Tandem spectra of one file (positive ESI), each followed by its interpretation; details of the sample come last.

{"id": "F1", "prec_mz": 411.3466, "charge_state": "1+", "mz": [57.071, 67.055, 69.071, 71.086, 81.070, 83.086, 85.102, 95.086, 97.102, 99.117, 109.101, 111.117, 123.117, 125.133, 137.132, 151.148, 337.416, 411.347], "I": [36, 7, 13, 33, 22, 24, 23, 34, 23, 3, 27, 15, 16, 8, 8, 3, 3, 100], "ann": ["C4H9+", "C5H7+", "C5H9+", "C5H11+", "C6H9+", "C6H11+", "C6H13+", "C7H11+", "C7H13+", "C7H15+", "C8H13+", "C8H15+", "C9H15+", "C9H17+", "C10H17+", "C11H19+", "", "precursor"]}
Assignment: Best ion formula, uncertain: C25H47O4+. Elutes at 56 s.

{"id": "F2", "prec_mz": 411.3468, "charge_state": "1+", "mz": [55.055, 57.034, 57.071, 67.055, 69.071, 71.086, 81.070, 83.086, 85.102, 95.086, 97.102, 109.101, 111.117, 123.117, 125.133, 137.132, 295.299, 411.347], "I": [4, 3, 34, 7, 12, 38, 23, 21, 22, 34, 22, 23, 12, 14, 4, 4, 3, 100], "ann": ["C4H7+", "C3H5O+", "C4H9+", "C5H7+", "C5H9+", "C5H11+", "C6H9+", "C6H11+", "C6H13+", "C7H11+", "C7H13+", "C8H13+", "C8H15+", "C9H15+", "C9H17+", "C10H17+", "C20H39O+", "precursor"]}
Assignment: Best ion formula, uncertain: C25H47O4+. Elutes at 56 s.

{"id": "F3", "prec_mz": 411.3469, "charge_state": "1+", "mz": [55.055, 57.071, 67.055, 69.071, 71.086, 81.070, 83.086, 85.102, 95.086, 97.102, 99.117, 109.101, 111.117, 123.117, 125.133, 137.132, 277.289, 411.347], "I": [4, 35, 11, 10, 35, 22, 21, 23, 39, 22, 3, 27, 16, 14, 6, 6, 3, 100], "ann": ["C4H7+", "C4H9+", "C5H7+", "C5H9+", "C5H11+", "C6H9+", "C6H11+", "C6H13+", "C7H11+", "C7H13+", "C7H15+", "C8H13+", "C8H15+", "C9H15+", "C9H17+", "C10H17+", "C20H37+", "precursor"]}
Assignment: Best ion formula, uncertain: C25H47O4+. Elutes at 57 s.

{"id": "F4", "prec_mz": 411.3466, "charge_state": "1+", "mz": [55.055, 57.034, 57.071, 67.055, 69.071, 71.086, 81.070, 83.086, 85.102, 95.086, 97.102, 109.101, 111.117, 123.117, 125.133, 137.132, 151.148, 411.347], "I": [4, 3, 34, 9, 11, 34, 27, 20, 24, 36, 23, 29, 14, 15, 6, 8, 2, 100], "ann": ["C4H7+", "C3H5O+", "C4H9+", "C5H7+", "C5H9+", "C5H11+", "C6H9+", "C6H11+", "C6H13+", "C7H11+", "C7H13+", "C8H13+", "C8H15+", "C9H15+", "C9H17+", "C10H17+", "C11H19+", "precursor"]}
Assignment: Best ion formula, uncertain: C25H47O4+. Elutes at 58 s.

{"id": "F5", "prec_mz": 411.3466, "charge_state": "1+", "mz": [57.071, 67.055, 69.071, 71.086, 81.070, 83.086, 85.102, 95.086, 97.101, 109.101, 111.117, 123.117, 125.133, 137.132, 139.148, 277.289, 337.384, 411.347], "I": [28, 8, 12, 34, 24, 18, 22, 38, 21, 23, 11, 12, 5, 8, 2, 3, 5, 100], "ann": ["C4H9+", "C5H7+", "C5H9+", "C5H11+", "C6H9+", "C6H11+", "C6H13+", "C7H11+", "C7H13+", "C8H13+", "C8H15+", "C9H15+", "C9H17+", "C10H17+", "C10H19+", "C20H37+", "", "precursor"]}
Assignment: Best ion formula, uncertain: C25H47O4+. Elutes at 58 s.

{"id": "F6", "prec_mz": 411.3469, "charge_state": "1+", "mz": [55.055, 57.034, 57.071, 67.055, 69.071, 71.086, 81.070, 83.086, 85.102, 95.086, 97.102, 99.117, 109.101, 111.117, 123.117, 125.133, 137.132, 411.347], "I": [3, 4, 38, 9, 10, 31, 23, 19, 25, 37, 24, 4, 28, 15, 14, 6, 9, 100], "ann": ["C4H7+", "C3H5O+", "C4H9+", "C5H7+", "C5H9+", "C5H11+", "C6H9+", "C6H11+", "C6H13+", "C7H11+", "C7H13+", "C7H15+", "C8H13+", "C8H15+", "C9H15+", "C9H17+", "C10H17+", "precursor"]}
Assignment: Best ion formula, uncertain: C25H47O4+. Elutes at 59 s.

{"id": "F7", "prec_mz": 411.3467, "charge_state": "1+", "mz": [57.034, 57.071, 67.055, 69.071, 71.086, 81.070, 83.086, 85.102, 95.086, 97.102, 109.101, 111.117, 123.117, 125.133, 137.132, 151.148, 277.290, 411.347], "I": [4, 35, 9, 10, 29, 20, 21, 21, 40, 22, 23, 15, 15, 6, 8, 3, 3, 100], "ann": ["C3H5O+", "C4H9+", "C5H7+", "C5H9+", "C5H11+", "C6H9+", "C6H11+", "C6H13+", "C7H11+", "C7H13+", "C8H13+", "C8H15+", "C9H15+", "C9H17+", "C10H17+", "C11H19+", "C20H37+", "precursor"]}
Assignment: Best ion formula, uncertain: C25H47O4+. Elutes at 59 s.

{"id": "F8", "prec_mz": 429.3728, "charge_state": "1+", "mz": [57.071, 71.086, 91.058, 109.102, 149.096, 163.098, 163.112, 165.091, 167.055, 175.112, 177.091, 191.108, 205.123, 219.138, 233.154, 337.419, 359.028, 429.372], "I": [14, 12, 7, 6, 8, 5, 16, 100, 10, 5, 10, 5, 11, 9, 5, 7, 15, 41], "ann": ["C4H9+", "C5H11+", "", "C8H13+", "C10H13O+", "", "C11H15O+", "C10H13O2+", "", "C12H15O+", "C11H13O2+", "", "C13H17O2+", "C14H19O2+", "C15H21O2+", "", "", "precursor"]}
Assignment: Best ion formula, uncertain: C29H49O2+. Elutes at 60 s.
Chance of each structure: Cc1c(C)c2c(c(C)c1O)C=CC(C)(CCCC(C)CCCC(C)CCCC(C)C)O2 as [M+H]+ (0.14); Cc1c(C)c2c(c(C)c1O)CCC(C)(CCCC(C)CCCC(C)CCCC(C)(C)O)O2 as [M+H-H2O]+ (0.09); something else (0.77)

{"id": "F9", "prec_mz": 411.3468, "charge_state": "1+", "mz": [55.055, 57.034, 57.071, 67.055, 69.071, 71.086, 81.070, 83.086, 85.102, 95.086, 97.101, 109.101, 111.117, 123.117, 125.133, 137.132, 151.148, 411.347], "I": [5, 3, 44, 11, 13, 39, 22, 25, 27, 42, 26, 27, 12, 18, 5, 9, 4, 100], "ann": ["C4H7+", "C3H5O+", "C4H9+", "C5H7+", "C5H9+", "C5H11+", "C6H9+", "C6H11+", "C6H13+", "C7H11+", "C7H13+", "C8H13+", "C8H15+", "C9H15+", "C9H17+", "C10H17+", "C11H19+", "precursor"]}
Assignment: Best ion formula, uncertain: C25H47O4+. Elutes at 60 s.

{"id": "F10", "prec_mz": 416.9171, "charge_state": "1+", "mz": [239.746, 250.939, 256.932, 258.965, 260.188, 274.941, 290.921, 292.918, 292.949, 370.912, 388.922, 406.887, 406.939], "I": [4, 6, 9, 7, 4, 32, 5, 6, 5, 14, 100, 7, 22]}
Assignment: Reads as inorganic or metal-containing ion. Elutes at 103 s.

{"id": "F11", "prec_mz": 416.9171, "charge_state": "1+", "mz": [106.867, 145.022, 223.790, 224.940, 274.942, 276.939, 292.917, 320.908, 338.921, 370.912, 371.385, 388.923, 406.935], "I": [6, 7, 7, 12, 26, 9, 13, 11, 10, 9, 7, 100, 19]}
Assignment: Reads as inorganic or metal-containing ion. Elutes at 105 s.

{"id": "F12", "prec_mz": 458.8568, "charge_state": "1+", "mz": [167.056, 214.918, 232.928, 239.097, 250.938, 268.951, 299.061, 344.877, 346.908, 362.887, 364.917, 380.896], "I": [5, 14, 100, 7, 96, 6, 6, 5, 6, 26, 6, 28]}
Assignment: Reads as inorganic or metal-containing ion. Elutes at 105 s.

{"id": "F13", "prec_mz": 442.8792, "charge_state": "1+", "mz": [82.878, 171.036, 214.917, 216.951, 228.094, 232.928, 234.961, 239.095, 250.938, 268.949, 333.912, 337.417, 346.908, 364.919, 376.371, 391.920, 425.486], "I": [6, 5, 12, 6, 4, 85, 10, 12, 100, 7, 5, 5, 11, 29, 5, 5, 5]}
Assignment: Reads as inorganic or metal-containing ion. Elutes at 105 s.

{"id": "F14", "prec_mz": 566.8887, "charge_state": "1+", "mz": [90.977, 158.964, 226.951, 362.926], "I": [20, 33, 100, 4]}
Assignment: Reads as inorganic or metal-containing ion. Elutes at 107 s.

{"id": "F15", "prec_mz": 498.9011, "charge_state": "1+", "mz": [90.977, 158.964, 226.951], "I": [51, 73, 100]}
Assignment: Likely salt cluster ion: C7H3O10F6Na6+. Elutes at 107 s.

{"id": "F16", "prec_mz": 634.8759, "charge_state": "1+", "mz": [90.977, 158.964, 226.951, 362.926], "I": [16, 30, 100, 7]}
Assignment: Reads as inorganic or metal-containing ion. Elutes at 107 s.

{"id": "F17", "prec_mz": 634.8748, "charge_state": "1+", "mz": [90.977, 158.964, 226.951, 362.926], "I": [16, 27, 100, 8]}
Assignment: Reads as inorganic or metal-containing ion. Elutes at 108 s.

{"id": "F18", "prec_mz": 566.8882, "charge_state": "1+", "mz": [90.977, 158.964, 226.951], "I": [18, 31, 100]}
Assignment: Reads as inorganic or metal-containing ion. Elutes at 108 s.

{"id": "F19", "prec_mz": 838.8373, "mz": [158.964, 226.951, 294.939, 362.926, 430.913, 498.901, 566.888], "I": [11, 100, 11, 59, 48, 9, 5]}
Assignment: Likely salt cluster ion: C12H8O20F6Na11+. Elutes at 109 s.

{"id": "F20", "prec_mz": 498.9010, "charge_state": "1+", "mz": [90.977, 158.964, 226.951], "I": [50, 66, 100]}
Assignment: Likely salt cluster ion: C7H3O10F6Na6+. Elutes at 110 s.

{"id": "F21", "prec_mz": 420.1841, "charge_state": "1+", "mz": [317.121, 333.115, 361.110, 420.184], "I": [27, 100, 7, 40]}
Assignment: Best ion formula, uncertain: C18H30NO10+. This scan alone may not settle the call. Elutes at 111 s.

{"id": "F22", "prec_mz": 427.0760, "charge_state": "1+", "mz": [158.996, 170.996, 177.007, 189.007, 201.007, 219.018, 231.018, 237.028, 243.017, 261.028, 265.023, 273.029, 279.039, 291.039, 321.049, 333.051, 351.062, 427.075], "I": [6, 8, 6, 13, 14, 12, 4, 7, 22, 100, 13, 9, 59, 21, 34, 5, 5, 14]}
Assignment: Ranked ion formulas (unconfirmed): C11H25O13P2+ (100% of fragment height); C16H21NaO10P+ (100% of fragment height). Mass differences fit C6H10O5 to 265.023. Elutes at 111 s.

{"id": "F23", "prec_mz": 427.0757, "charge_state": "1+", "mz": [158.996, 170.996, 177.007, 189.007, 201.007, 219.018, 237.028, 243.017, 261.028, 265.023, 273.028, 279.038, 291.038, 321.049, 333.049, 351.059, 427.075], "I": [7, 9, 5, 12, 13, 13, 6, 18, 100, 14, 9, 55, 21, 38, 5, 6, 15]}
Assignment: Ranked ion formulas (unconfirmed): C16H21NaO10P+ (98% of fragment height). Mass differences fit C6H10O5 to 265.023. Elutes at 114 s.

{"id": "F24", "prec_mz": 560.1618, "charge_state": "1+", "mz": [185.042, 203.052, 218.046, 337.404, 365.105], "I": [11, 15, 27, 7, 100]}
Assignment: Ranked ion formulas (unconfirmed): C24H34NO10S2+ (74% of fragment height). Elutes at 115 s.

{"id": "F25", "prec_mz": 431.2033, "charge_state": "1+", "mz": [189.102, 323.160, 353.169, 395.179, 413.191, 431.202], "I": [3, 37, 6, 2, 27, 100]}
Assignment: Ranked ion formulas (unconfirmed): C19H31N2O9+ (84% of fragment height). The first would be C19H30N2O9 as [M+H]+. If C19H31N2O9+: fragment formulas: 413.191 C19H29N2O8+, 395.179 C19H27N2O7+, 353.169 C17H25N2O6+, 323.160 C16H23N2O5+, 189.102 C11H13N2O+. Elutes at 117 s.

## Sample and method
Species: Neoblechnum brasiliense
Acquired on: Orbitrap Fusion
Sample: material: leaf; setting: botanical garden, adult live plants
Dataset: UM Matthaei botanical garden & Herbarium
